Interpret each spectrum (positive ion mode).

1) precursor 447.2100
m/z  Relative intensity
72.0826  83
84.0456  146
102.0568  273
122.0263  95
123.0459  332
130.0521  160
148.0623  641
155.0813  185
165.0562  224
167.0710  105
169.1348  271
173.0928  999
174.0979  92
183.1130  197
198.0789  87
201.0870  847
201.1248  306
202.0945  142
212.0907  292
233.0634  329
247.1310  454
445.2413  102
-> Likely formula C18H30N4O9 ([M+H]+, ion C18H31N4O9+). Eluted at 0.5 min.
Chance of each structure for C18H30N4O9 [M+H]+: CC(C)CC(NC(=O)C(CC(=O)O)NC(=O)C(CCC(=O)O)NC(=O)C(C)N)C(=O)O (in silico) 0.04; CC(N)C(=O)NC(CCC(=O)O)C(=O)NC(C(=O)NC(CCC(=O)O)C(=O)O)C(C)C (in silico) 0.03; CC(N)C(=O)NC(CCC(=O)O)C(=O)NC(CCC(=O)O)C(=O)NC(C(=O)O)C(C)C (in silico) 0.03; other 0.90
Peak formulas, by exact mass: 247.1310 = C10H19N2O5+; 233.0634 = C4H13N2O9+; 201.1248 = C9H17N2O3+; 201.0870 = C8H13N2O4+; 183.1130 = C9H15N2O2+; 173.0928 = C7H13N2O3+; 169.1348 = C9H17N2O+; 167.0710 = C9H11O3+; 165.0562 = C9H9O3+; 148.0623 = C5H10NO4+; 84.0456 = C4H6NO+

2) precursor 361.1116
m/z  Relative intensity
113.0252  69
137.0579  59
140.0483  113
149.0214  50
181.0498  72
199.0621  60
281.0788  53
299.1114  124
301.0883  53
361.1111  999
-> Ion formula probably C13H22NaO10+. Eluted at 0.6 min.
Chance of each structure for C13H22O10 [M+Na]+: CC(=O)OCC(COC1OC(CO)C(O)C(O)C1O)OC(C)=O 0.20; COC(=O)CC(CC(=O)OC)OC1OC(CO)C(O)C(O)C1O 0.04; other 0.76
Peak formulas, by exact mass: 361.1111 = precursor; 299.1114 = C12H20NaO7+ (loss of CH2O3); 199.0621 = C9H11O5+; 181.0498 = C9H9O4+; 149.0214 = C6H6NaO3+; 140.0483 = C7H8O3+•; 137.0579 = C6H10NaO2+

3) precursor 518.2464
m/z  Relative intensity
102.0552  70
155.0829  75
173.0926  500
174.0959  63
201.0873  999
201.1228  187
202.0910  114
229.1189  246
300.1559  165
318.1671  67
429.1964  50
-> Small ions: 173.0926 C7H13N2O3+, 102.0552 C4H8NO2+. Eluted at 0.8 min.

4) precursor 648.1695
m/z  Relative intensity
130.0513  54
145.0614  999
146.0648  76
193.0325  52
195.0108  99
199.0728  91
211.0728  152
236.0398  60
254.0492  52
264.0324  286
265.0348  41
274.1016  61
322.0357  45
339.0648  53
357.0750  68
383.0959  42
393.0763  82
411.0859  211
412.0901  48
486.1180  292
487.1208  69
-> Likely formula C25H33N3O15S ([M+H]+, ion C25H34N3O15S+). Likely class: Carboxylic acids and derivatives. Eluted at 1.1 min.
Peak formulas, by exact mass: 393.0763 = C17H17N2O7S+; 383.0959 = C12H19N2O12+; 357.0750 = C17H13N2O7+; 274.1016 = C14H16N3OS+; 264.0324 = C3H10N3O11+; 254.0492 = C11H12NO4S+; 236.0398 = C11H10NO3S+; 211.0728 = C9H11N2O4+; 199.0728 = C8H11N2O4+; 193.0325 = C10H9O2S+; 145.0614 = C5H9N2O3+; 130.0513 = C5H8NO3+

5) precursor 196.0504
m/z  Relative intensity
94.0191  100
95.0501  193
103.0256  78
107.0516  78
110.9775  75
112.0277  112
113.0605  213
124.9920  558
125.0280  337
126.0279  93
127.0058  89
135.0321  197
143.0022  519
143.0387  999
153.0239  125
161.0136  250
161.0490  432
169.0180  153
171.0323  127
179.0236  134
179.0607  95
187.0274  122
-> Probably not a sample metabolite as such: calcium adduct ion, CaC5H13N2O2Na+. Eluted at 1.3 min.

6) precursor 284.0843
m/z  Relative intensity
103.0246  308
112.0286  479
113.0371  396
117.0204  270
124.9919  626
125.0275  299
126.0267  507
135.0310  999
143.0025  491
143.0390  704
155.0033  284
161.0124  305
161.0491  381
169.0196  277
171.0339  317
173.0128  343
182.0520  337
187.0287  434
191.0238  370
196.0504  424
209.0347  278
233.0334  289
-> No annotation. Eluted at 1.3 min.

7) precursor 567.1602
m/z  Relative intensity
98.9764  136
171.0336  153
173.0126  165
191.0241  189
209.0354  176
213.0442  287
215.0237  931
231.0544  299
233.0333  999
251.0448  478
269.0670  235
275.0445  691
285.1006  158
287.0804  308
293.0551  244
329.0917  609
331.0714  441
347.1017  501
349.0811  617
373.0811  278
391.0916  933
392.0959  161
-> Formula candidates: C21H32N2O14P+, score 0.08. Eluted at 1.3 min.

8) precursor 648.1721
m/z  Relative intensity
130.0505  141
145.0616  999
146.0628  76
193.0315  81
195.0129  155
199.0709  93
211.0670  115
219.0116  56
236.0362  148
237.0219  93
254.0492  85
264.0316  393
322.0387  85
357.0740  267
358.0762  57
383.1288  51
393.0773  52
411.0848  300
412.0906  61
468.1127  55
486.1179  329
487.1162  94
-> Likely formula C25H33N3O15S ([M+H]+, ion C25H34N3O15S+). Likely class: Carboxylic acids and derivatives. Eluted at 1.7 min.
Peak formulas, by exact mass: 487.1162 = C17H27O14S+; 393.0773 = C17H17N2O7S+; 383.1288 = C17H23N2O6S+; 357.0740 = C17H13N2O7+; 254.0492 = C11H12NO4S+; 211.0670 = C10H13NO2S+•; 195.0129 = C9H7O3S+; 145.0616 = C5H9N2O3+; 130.0505 = C5H8NO3+

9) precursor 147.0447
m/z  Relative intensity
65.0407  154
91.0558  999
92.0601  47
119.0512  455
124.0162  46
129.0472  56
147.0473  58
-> Ion formula C9H7O2+; adduct and structure open. This ion alone may not settle the call. Much of the strong signal is not assigned to this ion. Eluted at 2.1 min.

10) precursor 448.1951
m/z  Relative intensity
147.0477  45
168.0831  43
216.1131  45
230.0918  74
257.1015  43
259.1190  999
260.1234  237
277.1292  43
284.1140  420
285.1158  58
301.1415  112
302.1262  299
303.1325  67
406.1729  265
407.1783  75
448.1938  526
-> Tentatively NC1=NC2NCC(CNc3ccc(C(=O)NC(CCC(=O)O)C(=O)O)cc3)NC2C(=O)N1 (C19H25N7O6, [M+H]+). Likely class: Carboxylic acids and derivatives. Eluted at 2.2 min.
Chance of each structure for C19H25N7O6 [M+H]+: NC1=NC2NCC(CNc3ccc(C(=O)NC(CCC(=O)O)C(=O)O)cc3)NC2C(=O)N1 0.57; other 0.43
Peak formulas, by exact mass: 448.1938 = precursor; 406.1729 = C18H24N5O6+ (loss of CH2N2); 302.1262 = C14H16N5O3+; 284.1140 = C13H18NO6+; 257.1015 = C8H13N6O4+

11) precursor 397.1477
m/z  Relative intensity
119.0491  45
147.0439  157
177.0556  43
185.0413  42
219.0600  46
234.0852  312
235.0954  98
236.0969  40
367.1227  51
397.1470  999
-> Neutral losses: C6H10O5 to 235.0954. Eluted at 2.9 min.

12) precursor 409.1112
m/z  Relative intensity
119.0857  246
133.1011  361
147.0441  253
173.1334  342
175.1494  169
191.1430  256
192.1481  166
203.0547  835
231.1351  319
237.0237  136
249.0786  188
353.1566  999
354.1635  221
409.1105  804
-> Likely formula C17H22O10 ([M+Na]+, ion C17H22NaO10+). This ion alone may not settle the call. Eluted at 2.9 min.
Peak formulas, by exact mass: 409.1105 = precursor; 249.0786 = C13H13O5+; 237.0237 = C5H10NaO9+; 203.0547 = C6H12NaO6+; 175.1494 = C13H19+; 173.1334 = C13H17+; 147.0441 = C9H7O2+; 133.1011 = C10H13+; 119.0857 = C9H11+

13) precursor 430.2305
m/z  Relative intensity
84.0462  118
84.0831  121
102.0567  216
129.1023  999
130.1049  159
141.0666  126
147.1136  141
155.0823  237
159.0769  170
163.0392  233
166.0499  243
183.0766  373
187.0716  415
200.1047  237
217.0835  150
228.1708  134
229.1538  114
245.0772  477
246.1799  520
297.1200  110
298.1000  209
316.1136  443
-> Small ions: 159.0769 C6H11N2O3+, 147.1136 C6H15N2O2+, 141.0666 C6H9N2O2+. Eluted at 3.0 min.

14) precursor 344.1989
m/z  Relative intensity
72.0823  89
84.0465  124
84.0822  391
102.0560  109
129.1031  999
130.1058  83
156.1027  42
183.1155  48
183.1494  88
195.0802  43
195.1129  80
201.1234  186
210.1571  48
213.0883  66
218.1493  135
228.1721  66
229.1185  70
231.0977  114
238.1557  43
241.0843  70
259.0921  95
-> Small ions: 129.1031 C6H13N2O+, 102.0560 C4H8NO2+. Eluted at 3.0 min.

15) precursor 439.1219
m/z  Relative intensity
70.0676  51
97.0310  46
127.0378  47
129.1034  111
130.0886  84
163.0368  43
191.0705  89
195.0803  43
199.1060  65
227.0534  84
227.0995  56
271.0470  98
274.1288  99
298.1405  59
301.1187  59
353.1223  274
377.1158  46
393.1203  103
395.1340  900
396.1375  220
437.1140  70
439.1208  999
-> Neutral losses: CO2 to 395.1340, C3H2O3 to 353.1223. Small ions: 129.1034 C6H13N2O+. Eluted at 3.2 min.

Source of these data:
Source given for the study: food metagenome
Acquired on: maXis
Material: food and beverage
Extract: ethanol
Method: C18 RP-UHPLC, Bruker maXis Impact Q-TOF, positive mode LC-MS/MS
Title: Global Foodomics dataset 3500
Keywords: food
Repository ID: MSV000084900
